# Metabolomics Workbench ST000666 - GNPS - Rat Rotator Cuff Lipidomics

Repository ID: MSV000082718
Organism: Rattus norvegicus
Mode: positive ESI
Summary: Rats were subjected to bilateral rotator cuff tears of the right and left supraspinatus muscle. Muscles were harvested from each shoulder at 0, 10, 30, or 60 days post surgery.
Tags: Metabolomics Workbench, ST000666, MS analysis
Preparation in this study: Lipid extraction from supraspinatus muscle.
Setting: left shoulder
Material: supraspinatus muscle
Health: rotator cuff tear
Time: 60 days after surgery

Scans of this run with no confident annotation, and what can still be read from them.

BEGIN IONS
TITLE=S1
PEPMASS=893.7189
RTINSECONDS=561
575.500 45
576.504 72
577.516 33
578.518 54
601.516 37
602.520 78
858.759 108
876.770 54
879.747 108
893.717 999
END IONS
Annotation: Ion formula C55H98NaO7+; adduct and structure open. This ion alone may not settle the call.

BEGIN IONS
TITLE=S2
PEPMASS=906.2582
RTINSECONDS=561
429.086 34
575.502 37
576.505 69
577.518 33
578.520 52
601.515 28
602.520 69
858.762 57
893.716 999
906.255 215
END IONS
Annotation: Likely siloxane background ion. This scan alone may not settle the call.

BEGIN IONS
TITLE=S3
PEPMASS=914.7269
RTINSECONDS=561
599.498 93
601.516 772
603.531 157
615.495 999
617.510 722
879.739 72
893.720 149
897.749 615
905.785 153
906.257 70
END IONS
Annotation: Ion formula probably C59H96NO6+.
Peak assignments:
601.516 C39H69O4+
603.531 C39H71O4+
615.495 C39H67O5+
617.510 C39H69O5+

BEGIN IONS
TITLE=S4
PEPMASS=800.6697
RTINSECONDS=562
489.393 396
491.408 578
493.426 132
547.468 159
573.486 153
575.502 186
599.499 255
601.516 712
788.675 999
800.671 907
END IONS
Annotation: Ion formula probably C50H90NO6+. Likely class: Glycerolipids.
Peak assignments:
489.393 C31H53O4+
491.408 C31H55O4+
493.426 C31H57O4+
573.486 C37H65O4+
575.502 C37H67O4+
599.499 C39H67O4+
601.516 C39H69O4+
800.671 C50H90NO6+ precursor

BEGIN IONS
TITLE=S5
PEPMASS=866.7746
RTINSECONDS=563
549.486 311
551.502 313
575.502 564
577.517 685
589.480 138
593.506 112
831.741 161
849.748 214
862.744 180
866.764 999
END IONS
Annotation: Ion C53H104NO7+, likely [M+NH4]+ of C53H100O7; structure open.
Peak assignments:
549.486 C35H65O4+
551.502 C35H67O4+
577.517 C37H69O4+
593.506 C36H67NO5+•
831.741 C53H99O6+ (loss of H2O + NH3)

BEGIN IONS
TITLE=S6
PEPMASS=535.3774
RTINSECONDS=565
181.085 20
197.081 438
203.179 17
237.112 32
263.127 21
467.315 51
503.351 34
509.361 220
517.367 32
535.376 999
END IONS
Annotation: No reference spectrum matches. Candidate ion formulas, none certain: C35H51O4+ (100% of fragment height). Under C35H51O4+: fragment formulas: 517.367 C35H49O3+, 509.361 C33H49O4+, 503.351 C34H47O3+, 467.315 C30H43O4+, 263.127 C15H19O4+, 237.112 C13H17O4+, 197.081 C10H13O4+, 181.085 C10H13O3+. Losses from the precursor: C5H8 to 467.315.

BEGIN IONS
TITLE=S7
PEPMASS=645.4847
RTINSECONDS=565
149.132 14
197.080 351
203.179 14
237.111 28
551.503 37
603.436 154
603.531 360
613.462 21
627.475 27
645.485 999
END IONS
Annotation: Ion formula probably C43H65O4+.

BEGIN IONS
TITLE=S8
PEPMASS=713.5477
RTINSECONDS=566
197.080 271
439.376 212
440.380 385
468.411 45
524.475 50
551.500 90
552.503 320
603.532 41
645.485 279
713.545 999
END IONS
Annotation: Ion formula probably C48H73O4+. This scan alone may not settle the call.

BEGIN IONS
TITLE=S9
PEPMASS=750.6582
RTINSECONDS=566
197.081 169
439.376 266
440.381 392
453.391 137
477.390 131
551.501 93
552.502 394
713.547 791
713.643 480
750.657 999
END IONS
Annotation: Ion formula probably C46H88NO6+. This scan alone may not settle the call.

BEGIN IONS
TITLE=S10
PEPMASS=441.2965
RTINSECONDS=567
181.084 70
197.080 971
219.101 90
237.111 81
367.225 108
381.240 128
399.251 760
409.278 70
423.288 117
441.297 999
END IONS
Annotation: Ion formula probably C28H41O4+. This scan alone may not settle the call.
Peak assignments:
197.080 C10H13O4+
219.101 C13H15O3+
237.111 C13H17O4+
367.225 C24H31O3+ (loss of C4H10O)
381.240 C25H33O3+ (loss of C3H8O)
399.251 C25H35O4+ (loss of C3H6)
423.288 C28H39O3+ (loss of H2O)
441.297 C28H41O4+ precursor

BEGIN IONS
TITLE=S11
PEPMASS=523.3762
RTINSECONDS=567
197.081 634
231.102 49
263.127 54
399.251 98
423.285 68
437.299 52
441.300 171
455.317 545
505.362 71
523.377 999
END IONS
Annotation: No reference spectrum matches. Candidate ion formulas, none certain: C34H51O4+ (83% of fragment height); C29H51N2O6+ (94% of fragment height). If right, neutral C34H50O4, [M+H]+. Under C34H51O4+: fragment formulas: 455.317 C29H43O4+, 441.300 C28H41O4+, 399.251 C25H35O4+, 263.127 C15H19O4+, 231.102 C14H15O3+, 197.081 C10H13O4+. Losses from the precursor: C5H8 to 455.317.

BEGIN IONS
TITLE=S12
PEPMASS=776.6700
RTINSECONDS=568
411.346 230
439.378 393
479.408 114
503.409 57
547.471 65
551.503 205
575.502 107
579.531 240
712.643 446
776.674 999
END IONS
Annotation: Ion formula probably C48H90NO6+.
Peak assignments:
411.346 C25H47O4+
439.378 C27H51O4+
479.408 C30H55O4+
503.409 C32H55O4+
547.471 C35H63O4+
551.503 C35H67O4+
575.502 C37H67O4+
712.643 C43H86NO6+ (loss of C5H4)
776.674 C48H90NO6+ precursor

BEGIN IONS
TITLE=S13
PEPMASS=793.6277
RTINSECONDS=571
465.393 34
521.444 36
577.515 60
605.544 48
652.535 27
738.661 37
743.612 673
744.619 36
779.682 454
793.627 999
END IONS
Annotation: Ion formula probably C49H86NaO6+.
Peak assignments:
577.515 C35H70NaO4+
605.544 C37H74NaO4+
743.612 C45H84NaO6+ (loss of C4H2)
793.627 C49H86NaO6+ precursor

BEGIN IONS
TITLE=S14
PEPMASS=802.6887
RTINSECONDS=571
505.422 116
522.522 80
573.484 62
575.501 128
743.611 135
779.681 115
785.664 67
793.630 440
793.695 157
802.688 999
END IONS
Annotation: Ion formula probably C50H92NO6+.

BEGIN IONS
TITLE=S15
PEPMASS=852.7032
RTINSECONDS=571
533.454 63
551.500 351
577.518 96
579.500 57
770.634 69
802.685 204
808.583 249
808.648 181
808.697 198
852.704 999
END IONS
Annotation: Ion formula probably C54H94NO6+.
Peak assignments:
533.454 C34H61O4+
551.500 C35H67O4+
577.518 C37H69O4+
579.500 C36H67O5+
770.634 C48H84NO6+ (loss of C6H10)
808.648 C51H86NO6+ (loss of C3H8)
808.697 C53H92O5+•
852.704 C54H94NO6+ precursor

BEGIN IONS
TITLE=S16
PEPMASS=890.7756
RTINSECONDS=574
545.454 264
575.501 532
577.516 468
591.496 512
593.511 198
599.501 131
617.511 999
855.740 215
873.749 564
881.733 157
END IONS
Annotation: Ion formula probably C55H104NO7+.
Peak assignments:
545.454 C35H61O4+
575.501 C37H67O4+
577.516 C37H69O4+
591.496 C37H67O5+
593.511 C37H69O5+
617.511 C39H69O5+
855.740 C55H99O6+ (loss of H2O + NH3)
873.749 C55H101O7+ (loss of NH3)

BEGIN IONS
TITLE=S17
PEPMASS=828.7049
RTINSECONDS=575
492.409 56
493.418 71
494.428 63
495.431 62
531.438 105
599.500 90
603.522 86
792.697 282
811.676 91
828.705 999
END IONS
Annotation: Ion formula probably C52H94NO6+. Likely class: Glycerolipids.
Peak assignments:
531.438 C34H59O4+
599.500 C39H67O4+
603.522 C38H69NO4+•
811.676 C52H91O6+ (loss of NH3)
828.705 C52H94NO6+ precursor

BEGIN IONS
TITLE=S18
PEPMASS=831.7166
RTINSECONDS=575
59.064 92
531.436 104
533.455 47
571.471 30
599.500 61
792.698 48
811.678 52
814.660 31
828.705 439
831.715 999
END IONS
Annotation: Ion formula C51H95N2O6+; adduct and structure open. This ion alone may not settle the call.

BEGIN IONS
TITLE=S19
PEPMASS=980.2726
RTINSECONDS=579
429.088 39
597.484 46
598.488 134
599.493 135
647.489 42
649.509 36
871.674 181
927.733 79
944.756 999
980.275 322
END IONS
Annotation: Likely siloxane background ion. This scan alone may not settle the call.

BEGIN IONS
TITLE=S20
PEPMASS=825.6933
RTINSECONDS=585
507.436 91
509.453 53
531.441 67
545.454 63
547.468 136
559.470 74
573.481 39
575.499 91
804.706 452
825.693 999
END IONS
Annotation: Ion formula probably C53H93O6+. This ion alone may not settle the call.

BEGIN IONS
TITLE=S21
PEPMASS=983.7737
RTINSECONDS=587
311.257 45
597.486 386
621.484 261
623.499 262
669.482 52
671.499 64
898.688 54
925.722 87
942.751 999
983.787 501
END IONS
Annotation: Ion formula probably C63H103N2O6+. This ion alone may not settle the call.
Peak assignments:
311.257 C19H35O3+
623.499 C36H67N2O6+
669.482 C40H65N2O6+
898.688 C58H92NO6+ (loss of C5H11N)
925.722 C61H97O6+ (loss of C2H6N2)
942.751 C61H100NO6+ (loss of C2H3N)
983.787 C63H103N2O6+ precursor

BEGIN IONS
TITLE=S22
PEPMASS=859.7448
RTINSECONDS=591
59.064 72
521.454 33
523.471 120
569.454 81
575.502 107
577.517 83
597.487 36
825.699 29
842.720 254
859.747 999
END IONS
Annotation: Ion formula probably C53H99N2O6+. This ion alone may not settle the call.
Peak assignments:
523.471 C33H63O4+
569.454 C32H61N2O6+
597.487 C34H65N2O6+
842.720 C53H96NO6+ (loss of NH3)
859.747 C53H99N2O6+ precursor

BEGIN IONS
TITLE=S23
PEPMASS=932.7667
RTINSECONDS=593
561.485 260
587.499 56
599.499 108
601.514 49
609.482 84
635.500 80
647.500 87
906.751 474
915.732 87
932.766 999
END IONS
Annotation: Ion formula probably C60H102NO6+.
Peak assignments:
561.485 C36H65O4+
587.499 C38H67O4+
599.499 C39H67O4+
635.500 C42H67O4+
647.500 C43H67O4+
906.751 C58H100NO6+ (loss of C2H2)
932.766 C60H102NO6+ precursor

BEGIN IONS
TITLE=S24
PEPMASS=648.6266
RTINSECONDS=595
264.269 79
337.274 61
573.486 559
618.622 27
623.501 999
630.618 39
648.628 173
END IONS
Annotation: Ion formula probably C42H82NO3+. This scan alone may not settle the call. Some main peaks are unassigned, so the spectrum may be mixed.

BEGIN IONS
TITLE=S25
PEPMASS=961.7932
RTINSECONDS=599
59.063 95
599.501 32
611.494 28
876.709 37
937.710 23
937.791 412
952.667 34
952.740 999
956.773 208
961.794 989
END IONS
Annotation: Ion formula C61H105N2O6+; adduct and structure open. This ion alone may not settle the call.

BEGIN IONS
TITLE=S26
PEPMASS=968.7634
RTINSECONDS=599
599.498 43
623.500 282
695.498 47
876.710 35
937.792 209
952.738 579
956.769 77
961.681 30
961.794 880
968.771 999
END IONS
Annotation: Ion formula probably C63H102NO6+.

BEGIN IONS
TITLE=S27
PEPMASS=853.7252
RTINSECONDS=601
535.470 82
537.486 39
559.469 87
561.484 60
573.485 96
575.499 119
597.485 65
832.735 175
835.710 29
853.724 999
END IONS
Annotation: Ion formula probably C55H97O6+.
Peak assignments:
535.470 C34H63O4+
537.486 C34H65O4+
559.469 C36H63O4+
573.485 C37H65O4+
597.485 C39H65O4+
853.724 C55H97O6+ precursor

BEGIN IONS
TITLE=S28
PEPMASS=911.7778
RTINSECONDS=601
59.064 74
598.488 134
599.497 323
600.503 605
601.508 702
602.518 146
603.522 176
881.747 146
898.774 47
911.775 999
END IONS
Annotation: Ion formula probably C57H103N2O6+. This ion alone may not settle the call.
Peak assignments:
599.497 C34H67N2O6+
601.508 C38H67NO4+•
602.518 C38H68NO4+
603.522 C38H69NO4+•
881.747 C56H99NO6+•
911.775 C57H103N2O6+ precursor

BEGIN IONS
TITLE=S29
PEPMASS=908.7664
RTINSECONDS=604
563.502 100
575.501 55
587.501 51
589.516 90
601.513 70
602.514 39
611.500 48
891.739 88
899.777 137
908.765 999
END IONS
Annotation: Ion formula C58H102NO6+; adduct and structure open.
Peak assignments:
563.502 C36H67O4+
575.501 C37H67O4+
587.501 C38H67O4+
589.516 C38H69O4+
602.514 C38H68NO4+
611.500 C40H67O4+
891.739 C58H99O6+ (loss of NH3)
908.765 C58H102NO6+ precursor

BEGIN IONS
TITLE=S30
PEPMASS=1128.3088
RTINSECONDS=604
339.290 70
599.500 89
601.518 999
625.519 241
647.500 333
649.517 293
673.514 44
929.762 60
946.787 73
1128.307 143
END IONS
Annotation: Likely siloxane background ion. This scan alone may not settle the call.

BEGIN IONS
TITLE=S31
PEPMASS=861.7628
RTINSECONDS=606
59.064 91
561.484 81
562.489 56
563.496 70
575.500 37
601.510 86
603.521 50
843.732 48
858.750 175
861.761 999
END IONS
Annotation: Ion formula probably C53H101N2O6+. This ion alone may not settle the call.
Peak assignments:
561.484 C31H65N2O6+
563.496 C31H67N2O6+
601.510 C38H67NO4+•
603.521 C38H69NO4+•
843.732 C53H97NO6+•
861.761 C53H101N2O6+ precursor

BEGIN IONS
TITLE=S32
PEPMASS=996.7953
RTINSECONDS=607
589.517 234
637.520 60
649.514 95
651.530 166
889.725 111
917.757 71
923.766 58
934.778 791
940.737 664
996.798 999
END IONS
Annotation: Ion formula probably C65H106NO6+. Likely class: Glycerolipids.
Peak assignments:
589.517 C38H69O4+
637.520 C42H69O4+
889.725 C58H97O6+
917.757 C60H101O6+ (loss of C5H5N)
934.778 C64H102O4+•
940.737 C61H98NO6+ (loss of C4H8)
996.798 C65H106NO6+ precursor

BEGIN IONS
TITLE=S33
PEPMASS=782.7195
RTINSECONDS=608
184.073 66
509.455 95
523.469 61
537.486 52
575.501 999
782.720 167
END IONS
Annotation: Ion formula C48H96NO6+; adduct and structure open. Some main peaks are unassigned, so the spectrum may be mixed.

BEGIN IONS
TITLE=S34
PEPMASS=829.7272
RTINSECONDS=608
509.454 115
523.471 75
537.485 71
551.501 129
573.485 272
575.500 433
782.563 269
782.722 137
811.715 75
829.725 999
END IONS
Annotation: Ion C53H97O6+, likely [M+H]+ of C53H96O6; structure open. Likely class: Glycerolipids.
Peak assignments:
509.454 C32H61O4+
523.471 C33H63O4+
537.485 C34H65O4+
551.501 C35H67O4+
573.485 C37H65O4+
575.500 C37H67O4+
811.715 C53H95O5+ (loss of H2O)
829.725 C53H97O6+ precursor
